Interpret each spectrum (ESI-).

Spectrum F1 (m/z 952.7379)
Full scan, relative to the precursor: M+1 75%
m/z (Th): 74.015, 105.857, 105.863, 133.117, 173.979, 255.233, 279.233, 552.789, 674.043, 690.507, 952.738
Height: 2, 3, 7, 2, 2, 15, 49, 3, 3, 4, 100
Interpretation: Ion C55H103NO9P-, likely [M-H]- of C55H104NO9P; structure open. Confidence 0.96. tR 23.6 min. Collision energy 21.5.
Peaks: 255.233 C16H31O2- | 279.233 C18H31O2- | 690.507 C37H73NO8P- | 952.738 precursor
Candidates for C55H104NO9P [M-H]-, with the chance of each: 30% CCCCCC=CCC=CCCCCCCCC(=O)OC(COC(=O)CCCCCCCCCCCCCCC)COP(=O)(O)OCCNC(=O)CCCCCCCCCCCCCCC | 25% CCCCCC=CCC=CCCCCCCCC(=O)OCC(COP(=O)(O)OCCNC(=O)CCCCCCCCCCCCCCC)OC(=O)CCCCCCCCCCCCCCC | 45% not listed

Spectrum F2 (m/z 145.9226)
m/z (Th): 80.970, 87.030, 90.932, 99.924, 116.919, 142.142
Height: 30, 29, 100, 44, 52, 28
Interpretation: Reads as inorganic or metal-containing ion. Confidence 0.80. The spectrum may be mixed. tR 23.6 min. Collision energy 21.5.

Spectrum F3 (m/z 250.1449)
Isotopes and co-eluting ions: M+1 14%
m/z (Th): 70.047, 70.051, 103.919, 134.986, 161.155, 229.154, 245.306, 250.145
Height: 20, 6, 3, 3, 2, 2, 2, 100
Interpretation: Reads as inorganic or metal-containing ion. A better scan would help confirm this. Confidence 0.78. tR 23.7 min. Collision energy 21.5.

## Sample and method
Sample origin: Solanum lycopersicum
Mass spectrometer: Thermo Q Exactive Plus Orbitrap
Sample metadata: strain: Moneymaker; method: C30 reversed phase, negative mode; material: roots; extract: isopropanol/chloroform/methanol lipid extraction; treatment: control (no waterlogging); chromatography: Reversed phase; Thermo Accucore C30 (150 x 2.1mm,2.6um)
Dataset: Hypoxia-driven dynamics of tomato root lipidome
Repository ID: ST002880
